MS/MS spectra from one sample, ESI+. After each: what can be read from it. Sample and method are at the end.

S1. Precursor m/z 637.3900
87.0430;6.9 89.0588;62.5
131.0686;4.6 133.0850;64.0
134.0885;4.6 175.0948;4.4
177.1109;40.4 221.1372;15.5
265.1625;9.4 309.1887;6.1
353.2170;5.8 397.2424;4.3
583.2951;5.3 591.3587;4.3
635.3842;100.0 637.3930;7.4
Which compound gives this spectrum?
Tentatively HO-PEG14-OH, OCCOCCOCCOCCOCCOCCOCCOCCOCCOCCOCCOCCOCCOCCO (C28H58O15, [M+H]+). The selected precursor is its M+2 isotope peak. RT 3.2 min.

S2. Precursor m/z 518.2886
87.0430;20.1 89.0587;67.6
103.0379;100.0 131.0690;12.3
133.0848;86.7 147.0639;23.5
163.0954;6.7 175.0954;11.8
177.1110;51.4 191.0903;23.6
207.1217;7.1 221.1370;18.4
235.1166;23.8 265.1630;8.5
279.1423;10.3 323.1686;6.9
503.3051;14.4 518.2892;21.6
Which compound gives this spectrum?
Low-mass fragments fit 103.0379 C4H7O3+, 89.0587 C4H9O2+, 87.0430 C4H7O2+. Often a marker: 89.0587 (polyethylene glycol unit); isomers are possible. Candidate ion formulas, none certain: C24H44N3O7S+, score 0.12. RT 3.0 min.

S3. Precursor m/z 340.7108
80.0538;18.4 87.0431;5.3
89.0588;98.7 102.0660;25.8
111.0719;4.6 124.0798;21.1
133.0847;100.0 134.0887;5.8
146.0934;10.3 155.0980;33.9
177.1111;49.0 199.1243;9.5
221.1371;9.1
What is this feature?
Low-mass fragments fit 89.0588 C4H9O2+, 87.0431 C4H7O2+. Often a marker: 89.0588 (polyethylene glycol unit); isomers are possible. RT 3.2 min.

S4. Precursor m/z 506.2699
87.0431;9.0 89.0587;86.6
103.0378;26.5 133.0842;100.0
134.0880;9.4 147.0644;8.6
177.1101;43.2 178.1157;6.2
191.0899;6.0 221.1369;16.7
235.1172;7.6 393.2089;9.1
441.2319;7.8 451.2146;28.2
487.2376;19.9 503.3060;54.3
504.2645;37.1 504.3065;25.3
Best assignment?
Low-mass fragments fit 103.0378 C4H7O3+, 89.0587 C4H9O2+, 87.0431 C4H7O2+. Often a marker: 89.0587 (polyethylene glycol unit); isomers are possible. RT 2.9 min.

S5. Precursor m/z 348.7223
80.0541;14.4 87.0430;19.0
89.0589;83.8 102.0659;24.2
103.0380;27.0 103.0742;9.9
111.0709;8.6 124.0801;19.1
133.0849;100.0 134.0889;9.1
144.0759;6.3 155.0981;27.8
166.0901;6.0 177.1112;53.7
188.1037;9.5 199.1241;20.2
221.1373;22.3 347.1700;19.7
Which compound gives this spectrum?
Low-mass fragments fit 144.0759 C5H10N3O2+, 103.0380 C4H7O3+, 89.0589 C4H9O2+, 87.0430 C4H7O2+. Often a marker: 89.0589 (polyethylene glycol unit); isomers are possible. RT 3.2 min.

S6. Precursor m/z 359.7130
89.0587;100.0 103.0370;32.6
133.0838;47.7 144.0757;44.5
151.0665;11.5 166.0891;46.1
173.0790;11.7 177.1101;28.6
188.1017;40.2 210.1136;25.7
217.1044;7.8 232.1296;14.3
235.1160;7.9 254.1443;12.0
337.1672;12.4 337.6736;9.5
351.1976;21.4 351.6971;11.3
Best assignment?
Low-mass fragments fit 144.0757 C5H10N3O2+, 89.0587 C4H9O2+. Often a marker: 89.0587 (polyethylene glycol unit); isomers are possible. RT 3.2 min.

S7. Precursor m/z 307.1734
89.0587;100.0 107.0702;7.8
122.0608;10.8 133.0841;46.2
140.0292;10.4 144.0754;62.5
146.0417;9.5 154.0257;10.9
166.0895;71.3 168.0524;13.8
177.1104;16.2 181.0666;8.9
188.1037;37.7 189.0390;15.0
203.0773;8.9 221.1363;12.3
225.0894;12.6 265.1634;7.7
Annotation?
Low-mass fragments fit 107.0702 C4H11O3+, 89.0587 C4H9O2+. Often a marker: 89.0587 (polyethylene glycol unit); isomers are possible. RT 3.1 min.

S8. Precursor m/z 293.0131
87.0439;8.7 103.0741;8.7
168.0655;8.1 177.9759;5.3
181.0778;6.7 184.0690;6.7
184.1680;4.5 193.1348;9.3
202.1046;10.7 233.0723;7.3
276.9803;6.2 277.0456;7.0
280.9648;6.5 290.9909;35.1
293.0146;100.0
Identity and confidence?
Low-mass fragments fit 87.0439 C4H7O2+. RT 2.7 min.

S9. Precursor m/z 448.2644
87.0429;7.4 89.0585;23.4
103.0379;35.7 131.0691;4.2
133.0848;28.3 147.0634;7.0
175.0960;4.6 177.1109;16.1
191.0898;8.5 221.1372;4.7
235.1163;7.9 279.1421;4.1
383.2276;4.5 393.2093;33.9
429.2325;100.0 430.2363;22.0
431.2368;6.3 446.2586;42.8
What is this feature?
Low-mass fragments fit 103.0379 C4H7O3+, 89.0585 C4H9O2+, 87.0429 C4H7O2+. Often a marker: 89.0585 (polyethylene glycol unit); isomers are possible. RT 2.8 min.

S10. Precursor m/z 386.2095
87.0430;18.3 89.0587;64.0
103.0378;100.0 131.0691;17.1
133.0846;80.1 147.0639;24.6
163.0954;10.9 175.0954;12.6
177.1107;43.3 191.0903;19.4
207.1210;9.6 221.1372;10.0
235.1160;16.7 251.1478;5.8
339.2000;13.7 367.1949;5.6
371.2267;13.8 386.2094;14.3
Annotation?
Probably not a sample metabolite as such: magnesium adduct ion, MgC13H34N2O9+. RT 2.7 min.

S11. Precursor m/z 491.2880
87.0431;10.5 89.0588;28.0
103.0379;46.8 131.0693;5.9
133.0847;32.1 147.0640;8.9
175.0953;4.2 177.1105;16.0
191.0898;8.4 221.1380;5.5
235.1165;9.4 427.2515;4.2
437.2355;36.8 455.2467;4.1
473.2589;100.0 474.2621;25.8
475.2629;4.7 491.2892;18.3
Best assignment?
Low-mass fragments fit 103.0379 C4H7O3+, 89.0588 C4H9O2+, 87.0431 C4H7O2+. Often a marker: 89.0588 (polyethylene glycol unit); isomers are possible. RT 2.9 min.

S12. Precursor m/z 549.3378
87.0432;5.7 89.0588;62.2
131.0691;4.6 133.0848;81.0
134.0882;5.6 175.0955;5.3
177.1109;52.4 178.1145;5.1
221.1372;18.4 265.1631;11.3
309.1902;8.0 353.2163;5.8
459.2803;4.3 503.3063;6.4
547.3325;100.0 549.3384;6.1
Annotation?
Low-mass fragments fit 89.0588 C4H9O2+, 87.0432 C4H7O2+. Often a marker: 89.0588 (polyethylene glycol unit); isomers are possible. RT 3.0 min.

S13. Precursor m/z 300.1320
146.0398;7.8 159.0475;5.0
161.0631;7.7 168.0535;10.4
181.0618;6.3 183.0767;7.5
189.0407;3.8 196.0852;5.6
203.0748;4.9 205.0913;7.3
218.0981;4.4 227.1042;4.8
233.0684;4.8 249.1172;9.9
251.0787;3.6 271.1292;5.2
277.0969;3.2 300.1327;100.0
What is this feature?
No confident match or formula. RT 3.1 min.

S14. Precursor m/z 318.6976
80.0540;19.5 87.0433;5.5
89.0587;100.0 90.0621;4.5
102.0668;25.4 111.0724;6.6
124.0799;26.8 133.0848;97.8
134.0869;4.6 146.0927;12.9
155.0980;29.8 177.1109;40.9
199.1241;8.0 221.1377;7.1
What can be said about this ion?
Low-mass fragments fit 89.0587 C4H9O2+, 87.0433 C4H7O2+. Often a marker: 89.0587 (polyethylene glycol unit); isomers are possible. RT 3.2 min.

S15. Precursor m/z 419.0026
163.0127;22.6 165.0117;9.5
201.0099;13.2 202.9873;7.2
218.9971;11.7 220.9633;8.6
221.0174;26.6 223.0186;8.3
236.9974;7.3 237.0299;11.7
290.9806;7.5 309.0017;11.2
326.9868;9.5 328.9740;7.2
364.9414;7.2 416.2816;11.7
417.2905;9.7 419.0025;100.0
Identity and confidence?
Ion formula probably C12H19Cl3NaO8+. This scan alone may not settle the call. RT 2.6 min.

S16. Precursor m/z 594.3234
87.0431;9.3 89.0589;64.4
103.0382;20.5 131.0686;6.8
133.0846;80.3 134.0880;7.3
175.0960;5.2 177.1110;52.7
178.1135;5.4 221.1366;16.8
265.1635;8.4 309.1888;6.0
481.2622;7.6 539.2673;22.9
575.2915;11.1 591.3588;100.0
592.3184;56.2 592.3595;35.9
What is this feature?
Low-mass fragments fit 103.0382 C4H7O3+, 89.0589 C4H9O2+, 87.0431 C4H7O2+. Often a marker: 89.0589 (polyethylene glycol unit); isomers are possible. RT 3.1 min.

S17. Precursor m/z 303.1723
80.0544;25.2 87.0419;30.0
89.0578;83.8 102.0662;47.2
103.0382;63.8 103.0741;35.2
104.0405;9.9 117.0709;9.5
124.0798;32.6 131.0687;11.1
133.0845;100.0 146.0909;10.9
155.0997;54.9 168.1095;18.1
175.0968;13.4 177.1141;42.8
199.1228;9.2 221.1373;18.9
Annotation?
Ion formula probably C17H23N2O3+. This scan alone may not settle the call. Much of the strong signal is not assigned to this ion. RT 3.1 min.

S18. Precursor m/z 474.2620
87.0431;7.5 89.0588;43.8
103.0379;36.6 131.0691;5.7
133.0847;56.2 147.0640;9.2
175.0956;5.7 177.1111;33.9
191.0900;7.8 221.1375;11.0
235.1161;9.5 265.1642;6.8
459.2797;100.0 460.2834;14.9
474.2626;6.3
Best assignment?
Low-mass fragments fit 103.0379 C4H7O3+, 89.0588 C4H9O2+, 87.0431 C4H7O2+. Often a marker: 89.0588 (polyethylene glycol unit); isomers are possible. RT 2.9 min.

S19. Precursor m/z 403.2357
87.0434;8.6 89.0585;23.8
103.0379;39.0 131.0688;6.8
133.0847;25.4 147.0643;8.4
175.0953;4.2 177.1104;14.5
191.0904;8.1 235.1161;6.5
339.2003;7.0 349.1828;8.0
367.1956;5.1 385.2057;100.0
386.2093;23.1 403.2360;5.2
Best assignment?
Probably not a sample metabolite as such: magnesium adduct ion, MgC14H36N4O6Na+. RT 2.7 min.

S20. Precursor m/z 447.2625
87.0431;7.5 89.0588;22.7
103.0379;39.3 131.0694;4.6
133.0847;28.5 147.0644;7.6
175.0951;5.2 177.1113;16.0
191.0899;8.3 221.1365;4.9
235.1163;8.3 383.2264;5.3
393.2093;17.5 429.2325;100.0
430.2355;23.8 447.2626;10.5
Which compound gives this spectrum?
Low-mass fragments fit 103.0379 C4H7O3+, 89.0588 C4H9O2+, 87.0431 C4H7O2+. Often a marker: 89.0588 (polyethylene glycol unit); isomers are possible. RT 2.8 min.

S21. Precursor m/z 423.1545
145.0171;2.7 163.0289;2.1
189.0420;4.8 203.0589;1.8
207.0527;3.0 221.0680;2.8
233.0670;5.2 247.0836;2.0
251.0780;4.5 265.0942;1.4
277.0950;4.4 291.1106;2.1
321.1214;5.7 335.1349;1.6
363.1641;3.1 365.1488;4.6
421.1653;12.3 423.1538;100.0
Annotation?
Neutral losses: C5H8O4 to 291.1106, C6H10O4 to 277.0950. RT 2.7 min.

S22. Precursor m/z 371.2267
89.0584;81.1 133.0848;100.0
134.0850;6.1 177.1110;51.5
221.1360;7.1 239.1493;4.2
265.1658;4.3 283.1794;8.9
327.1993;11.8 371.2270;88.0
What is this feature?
Ion formula C16H35O9+; adduct and structure open. This scan alone may not settle the call. RT 2.7 min.
Assigned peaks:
  133.0848 C6H13O3+
  177.1110 C8H17O4+ (C8H18O5 lost)
  239.1493 C10H23O6+ (C6H12O3 lost)
  327.1993 C14H31O8+ (C2H4O lost)
  371.2270 C16H35O9+ (precursor)

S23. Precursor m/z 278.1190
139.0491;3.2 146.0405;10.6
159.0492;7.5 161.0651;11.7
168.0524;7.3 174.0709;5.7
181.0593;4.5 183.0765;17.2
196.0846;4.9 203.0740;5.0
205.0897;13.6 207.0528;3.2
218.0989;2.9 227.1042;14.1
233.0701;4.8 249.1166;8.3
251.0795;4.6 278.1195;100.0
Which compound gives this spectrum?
Unknown. RT 3.0 min.

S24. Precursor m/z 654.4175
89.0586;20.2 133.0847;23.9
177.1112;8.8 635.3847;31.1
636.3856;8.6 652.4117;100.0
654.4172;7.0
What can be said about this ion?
Likely HO-PEG14-OH, OCCOCCOCCOCCOCCOCCOCCOCCOCCOCCOCCOCCOCCOCCO (C28H58O15, [M+NH4]+). The selected precursor is its M+2 isotope peak. RT 3.2 min.

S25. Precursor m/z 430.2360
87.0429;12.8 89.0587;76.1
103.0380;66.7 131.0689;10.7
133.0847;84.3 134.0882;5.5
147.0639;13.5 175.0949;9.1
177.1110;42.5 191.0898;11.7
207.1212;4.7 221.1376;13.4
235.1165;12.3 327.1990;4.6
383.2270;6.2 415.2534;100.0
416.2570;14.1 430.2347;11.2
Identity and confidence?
Low-mass fragments fit 103.0380 C4H7O3+, 89.0587 C4H9O2+, 87.0429 C4H7O2+. Often a marker: 89.0587 (polyethylene glycol unit); isomers are possible. RT 2.8 min.

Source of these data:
Species: Homo sapiens
MS platform: maXis impact HD
Preparation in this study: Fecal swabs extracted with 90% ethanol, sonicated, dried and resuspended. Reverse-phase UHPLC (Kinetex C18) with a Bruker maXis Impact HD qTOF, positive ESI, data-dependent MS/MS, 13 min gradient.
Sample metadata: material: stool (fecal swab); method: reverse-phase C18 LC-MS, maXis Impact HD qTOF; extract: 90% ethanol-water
Study: American Gut Phase 1 - Metabolomics
